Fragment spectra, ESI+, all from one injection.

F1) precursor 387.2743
Dominant, above 25% of base peak: 205.131 [C10H18N2NaO+]; 206.134. Intermediate, 5-25%: 178.121; 223.148 [C17H19+]; 261.139; 332.686; 387.277. Minor, below 5%: 186.912; 202.102; 256.820.
Best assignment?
Tentative composition C20H36N4NaO2+. A better scan would help confirm this. Observed at 204 s.

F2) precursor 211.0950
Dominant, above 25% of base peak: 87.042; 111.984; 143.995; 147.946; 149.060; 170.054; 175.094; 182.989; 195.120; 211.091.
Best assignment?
Tentative composition C11H15O4+. A better scan would help confirm this. Much of the strong signal is not assigned to this ion. Observed at 153 s.

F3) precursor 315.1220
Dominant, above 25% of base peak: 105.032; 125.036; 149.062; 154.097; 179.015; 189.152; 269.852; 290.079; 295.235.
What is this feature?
Tentative composition C18H19O5+. Much of the strong signal is not assigned to this ion. Observed at 240 s.

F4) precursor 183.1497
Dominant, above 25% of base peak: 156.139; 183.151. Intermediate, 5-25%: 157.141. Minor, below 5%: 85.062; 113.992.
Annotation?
Mass differences fit HCN to 156.139. Tentative formulas, best first: C10H19N2O+ 0.09. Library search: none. Observed at 194 s.

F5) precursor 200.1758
Dominant, above 25% of base peak: 156.139 [C9H18NO+]; 183.150 [C10H19N2O+]. Intermediate, 5-25%: 123.079; 147.968; 157.137; 177.875; 179.084; 179.174; 182.841; 184.155.
What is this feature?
Tentative composition C10H22N3O+. This ion alone may not settle the call. Observed at 203 s.

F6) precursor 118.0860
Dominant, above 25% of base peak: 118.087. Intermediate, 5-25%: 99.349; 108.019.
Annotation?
Tentative composition C5H12NO2+. A better scan would help confirm this. Observed at 157 s.

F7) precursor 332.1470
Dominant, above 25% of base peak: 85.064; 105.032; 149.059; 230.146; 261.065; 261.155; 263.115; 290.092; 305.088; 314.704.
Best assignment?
Tentative composition C18H22NO5+. A better scan would help confirm this. Much of the strong signal is not assigned to this ion. Observed at 239 s.

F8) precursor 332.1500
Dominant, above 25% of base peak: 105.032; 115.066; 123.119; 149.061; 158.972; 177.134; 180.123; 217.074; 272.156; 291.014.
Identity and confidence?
Tentative composition C18H22NO5+. Much of the strong signal is not assigned to this ion. Observed at 207 s.

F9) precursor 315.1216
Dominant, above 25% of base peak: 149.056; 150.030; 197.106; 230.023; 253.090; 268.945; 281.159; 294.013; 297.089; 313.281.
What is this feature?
Tentative composition C18H19O5+. This ion alone may not settle the call. Much of the strong signal is not assigned to this ion. Observed at 127 s.

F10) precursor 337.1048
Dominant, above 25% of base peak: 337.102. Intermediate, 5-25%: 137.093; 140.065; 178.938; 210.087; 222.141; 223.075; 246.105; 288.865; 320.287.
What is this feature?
Tentative composition C18H18NaO5+. This ion alone may not settle the call. Observed at 192 s.

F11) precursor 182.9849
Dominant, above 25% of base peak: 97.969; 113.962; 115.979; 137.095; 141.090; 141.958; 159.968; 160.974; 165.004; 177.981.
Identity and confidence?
Reads as inorganic or metal-containing ion. A better scan would help confirm this. Observed at 164 s.

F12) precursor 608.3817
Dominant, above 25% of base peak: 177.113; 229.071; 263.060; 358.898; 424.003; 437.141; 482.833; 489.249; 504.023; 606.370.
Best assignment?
Tentative composition C26H58NO14+. A better scan would help confirm this. Observed at 182 s.

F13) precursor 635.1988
Dominant, above 25% of base peak: 169.048 [C6H10NaO4+]; 255.055; 276.320; 307.093 [C17H16NaO4+]; 329.092; 329.655; 331.060 [C20H11O5+]; 331.187 [C18H28NaO4+]; 393.093 [C20H18NaO7+]; 547.077.
Which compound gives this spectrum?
Tentative composition C28H36NaO15+. A better scan would help confirm this. Observed at 171 s.

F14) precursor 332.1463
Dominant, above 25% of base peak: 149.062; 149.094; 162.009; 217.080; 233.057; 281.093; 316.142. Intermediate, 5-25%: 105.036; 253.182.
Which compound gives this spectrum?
Tentative composition C18H22NO5+. A better scan would help confirm this. Much of the strong signal is not assigned to this ion. Observed at 128 s.

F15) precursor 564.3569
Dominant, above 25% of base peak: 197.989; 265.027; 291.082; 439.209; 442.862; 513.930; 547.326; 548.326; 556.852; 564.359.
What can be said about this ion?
Ion formula C24H54NO13+; adduct and structure open. A better scan would help confirm this. Much of the strong signal is not assigned to this ion. Observed at 176 s.

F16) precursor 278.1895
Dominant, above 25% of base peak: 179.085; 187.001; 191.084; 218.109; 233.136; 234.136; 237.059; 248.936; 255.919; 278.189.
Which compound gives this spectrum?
Ion formula C20H24N+; adduct and structure open. Much of the strong signal is not assigned to this ion. Observed at 217 s.

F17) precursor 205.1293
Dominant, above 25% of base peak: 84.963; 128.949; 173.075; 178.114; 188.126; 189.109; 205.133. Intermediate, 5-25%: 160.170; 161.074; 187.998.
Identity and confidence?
Tentative composition C10H18N2NaO+. This ion alone may not settle the call. Much of the strong signal is not assigned to this ion. Observed at 191 s.

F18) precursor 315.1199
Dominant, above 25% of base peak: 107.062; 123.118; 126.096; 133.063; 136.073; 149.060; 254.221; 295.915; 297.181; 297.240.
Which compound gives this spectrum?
Tentative composition C18H19O5+. A better scan would help confirm this. Much of the strong signal is not assigned to this ion. Observed at 172 s.

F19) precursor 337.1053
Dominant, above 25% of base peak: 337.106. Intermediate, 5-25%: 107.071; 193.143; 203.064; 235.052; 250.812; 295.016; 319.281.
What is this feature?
Ion formula C18H18NaO5+; adduct and structure open. This ion alone may not settle the call. Observed at 160 s.

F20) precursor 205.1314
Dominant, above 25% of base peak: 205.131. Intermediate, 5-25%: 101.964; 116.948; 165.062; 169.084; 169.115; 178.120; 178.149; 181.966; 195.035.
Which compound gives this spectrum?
Tentative composition C10H18N2NaO+. A better scan would help confirm this. Observed at 193 s.

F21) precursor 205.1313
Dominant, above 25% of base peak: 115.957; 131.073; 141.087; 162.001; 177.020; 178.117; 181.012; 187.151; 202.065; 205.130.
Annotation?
Tentative composition C10H18N2NaO+. This ion alone may not settle the call. Much of the strong signal is not assigned to this ion. Observed at 239 s.

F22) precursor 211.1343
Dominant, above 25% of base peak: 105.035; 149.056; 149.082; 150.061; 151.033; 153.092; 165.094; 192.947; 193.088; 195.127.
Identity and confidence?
Ion formula C12H19O3+; adduct and structure open. A better scan would help confirm this. Much of the strong signal is not assigned to this ion. Observed at 179 s.

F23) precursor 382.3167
Dominant, above 25% of base peak: 183.149 [C10H19N2O+]. Intermediate, 5-25%: 87.898; 156.139 [C9H18NO+]; 157.143; 184.151; 201.176; 202.105; 331.205. Minor, below 5%: 228.945; 335.936.
Identity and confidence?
Tentative composition C20H40N5O2+. This ion alone may not settle the call. Observed at 204 s.

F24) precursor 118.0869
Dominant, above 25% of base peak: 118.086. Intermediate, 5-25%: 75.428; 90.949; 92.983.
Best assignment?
Tentative composition C5H12NO2+. A better scan would help confirm this. Observed at 241 s.

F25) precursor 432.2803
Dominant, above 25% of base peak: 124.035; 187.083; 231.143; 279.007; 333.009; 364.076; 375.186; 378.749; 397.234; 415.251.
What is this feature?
Tentative composition C18H42NO10+. A better scan would help confirm this. Much of the strong signal is not assigned to this ion. Observed at 160 s.

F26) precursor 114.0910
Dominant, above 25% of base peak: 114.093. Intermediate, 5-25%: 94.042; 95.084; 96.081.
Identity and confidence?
C6H12NO+; most likely C6H11NO as [M+H]+. No structure assigned. Observed at 178 s.

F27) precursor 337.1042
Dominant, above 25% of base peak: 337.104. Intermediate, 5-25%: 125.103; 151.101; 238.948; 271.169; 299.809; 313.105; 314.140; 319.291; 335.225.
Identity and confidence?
Tentative composition C18H18NaO5+. This ion alone may not settle the call. Observed at 226 s.

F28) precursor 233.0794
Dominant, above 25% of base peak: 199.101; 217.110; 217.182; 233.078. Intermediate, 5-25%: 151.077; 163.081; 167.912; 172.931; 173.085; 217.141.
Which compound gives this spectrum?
Tentative composition C11H14NaO4+. This ion alone may not settle the call. Much of the strong signal is not assigned to this ion. Observed at 230 s.

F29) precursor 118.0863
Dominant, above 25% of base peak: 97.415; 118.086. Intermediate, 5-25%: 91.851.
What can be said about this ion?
Tentative composition C5H12NO2+. A better scan would help confirm this. Observed at 203 s.

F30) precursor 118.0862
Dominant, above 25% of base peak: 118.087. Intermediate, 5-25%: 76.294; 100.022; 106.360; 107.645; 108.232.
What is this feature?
Tentative composition C5H12NO2+. A better scan would help confirm this. Observed at 208 s.

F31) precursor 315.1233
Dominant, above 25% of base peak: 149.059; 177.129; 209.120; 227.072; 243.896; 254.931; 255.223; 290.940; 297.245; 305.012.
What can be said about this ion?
Tentative composition C18H19O5+. A better scan would help confirm this. Much of the strong signal is not assigned to this ion. Observed at 210 s.

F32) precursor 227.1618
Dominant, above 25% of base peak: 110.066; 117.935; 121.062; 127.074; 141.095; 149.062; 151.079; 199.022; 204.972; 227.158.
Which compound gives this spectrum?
Tentative composition C9H19N6O+. This ion alone may not settle the call. Much of the strong signal is not assigned to this ion. Observed at 154 s.

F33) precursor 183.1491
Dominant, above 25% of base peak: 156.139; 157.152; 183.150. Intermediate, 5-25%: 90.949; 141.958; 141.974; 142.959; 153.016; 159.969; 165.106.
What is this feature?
Ion formula C10H19N2O+; adduct and structure open. A better scan would help confirm this. Much of the strong signal is not assigned to this ion. Observed at 230 s.

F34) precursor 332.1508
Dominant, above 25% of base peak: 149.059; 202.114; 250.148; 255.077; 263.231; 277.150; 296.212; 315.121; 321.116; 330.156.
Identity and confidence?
Tentative composition C18H22NO5+. A better scan would help confirm this. Much of the strong signal is not assigned to this ion. Observed at 186 s.

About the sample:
Study organism: Homo sapiens
MS platform: maXis
Preparation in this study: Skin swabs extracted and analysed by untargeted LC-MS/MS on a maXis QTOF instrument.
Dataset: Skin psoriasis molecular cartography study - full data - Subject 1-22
Tags: Skin, Psoriasis
MassIVE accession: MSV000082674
